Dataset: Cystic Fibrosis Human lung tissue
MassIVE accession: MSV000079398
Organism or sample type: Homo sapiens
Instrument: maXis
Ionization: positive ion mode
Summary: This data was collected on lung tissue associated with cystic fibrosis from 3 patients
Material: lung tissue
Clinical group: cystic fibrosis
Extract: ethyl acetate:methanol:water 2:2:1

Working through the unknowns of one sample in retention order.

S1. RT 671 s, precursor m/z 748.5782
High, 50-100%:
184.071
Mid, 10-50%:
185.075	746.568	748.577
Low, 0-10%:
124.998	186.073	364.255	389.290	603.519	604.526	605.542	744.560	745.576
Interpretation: Likely formula C41H82NO8P ([M+H]+, ion C41H83NO8P+). Likely class: Glycerophospholipids. A better scan would help confirm this.

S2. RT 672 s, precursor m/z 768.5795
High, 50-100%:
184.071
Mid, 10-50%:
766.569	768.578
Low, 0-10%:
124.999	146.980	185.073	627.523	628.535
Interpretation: Best ion formula, uncertain: C44H83NO7P+. A better scan would help confirm this.

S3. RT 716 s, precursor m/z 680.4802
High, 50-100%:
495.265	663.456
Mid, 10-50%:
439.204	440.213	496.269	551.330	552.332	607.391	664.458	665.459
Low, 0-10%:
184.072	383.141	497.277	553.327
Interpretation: Likely Tris(2,4-di-tert-butylphenyl)phosphate, CC(C)(C)c1ccc(OP(=O)(Oc2ccc(C(C)(C)C)cc2C(C)(C)C)Oc2ccc(C(C)(C)C)cc2C(C)(C)C)c(C(C)(C)C)c1 (C42H63O4P, [M+NH4]+).
Peak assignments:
  383.141: C22H24O4P+
  439.204: C26H32O4P+
  495.265: C30H40O4P+
  497.277: C30H42O4P+
  551.330: C34H48O4P+
  607.391: C38H56O4P+ (loss of C4H11N)
  663.456: C42H64O4P+ (loss of NH3)
Candidates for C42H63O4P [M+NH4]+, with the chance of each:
  Tris(2,4-di-tert-butylphenyl)phosphate, CC(C)(C)c1ccc(OP(=O)(Oc2ccc(C(C)(C)C)cc2C(C)(C)C)Oc2ccc(C(C)(C)C)cc2C(C)(C)C)c(C(C)(C)C)c1: 79%
  none of these: 21%

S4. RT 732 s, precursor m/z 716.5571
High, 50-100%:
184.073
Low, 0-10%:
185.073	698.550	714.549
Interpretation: Best ion formula, uncertain: C40H79NO7P+. Likely class: Glycerophospholipids.
Peak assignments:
  698.550: C40H77NO6P+ (loss of H2O)

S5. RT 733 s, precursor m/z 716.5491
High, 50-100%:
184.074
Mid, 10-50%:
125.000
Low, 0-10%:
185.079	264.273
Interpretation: Best ion formula, uncertain: C40H79NO7P+. Likely class: Glycerophospholipids. A better scan would help confirm this.

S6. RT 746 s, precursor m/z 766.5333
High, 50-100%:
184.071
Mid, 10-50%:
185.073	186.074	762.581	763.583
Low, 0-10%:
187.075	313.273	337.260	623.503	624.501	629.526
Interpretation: Best ion formula, uncertain: C43H77NO8P+.

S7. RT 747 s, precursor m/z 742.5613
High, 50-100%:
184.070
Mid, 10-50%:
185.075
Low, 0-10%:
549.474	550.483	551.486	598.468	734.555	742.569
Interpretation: Best ion formula, uncertain: C40H82NNaO7P+. Another ion of the same compound would help confirm this.

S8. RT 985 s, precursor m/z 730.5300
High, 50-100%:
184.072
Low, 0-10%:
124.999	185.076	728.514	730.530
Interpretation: Likely the lipid PC 32:3 (C40H74NO8P, [M+H]+). What was isolated is the M+2 isotope of that ion.
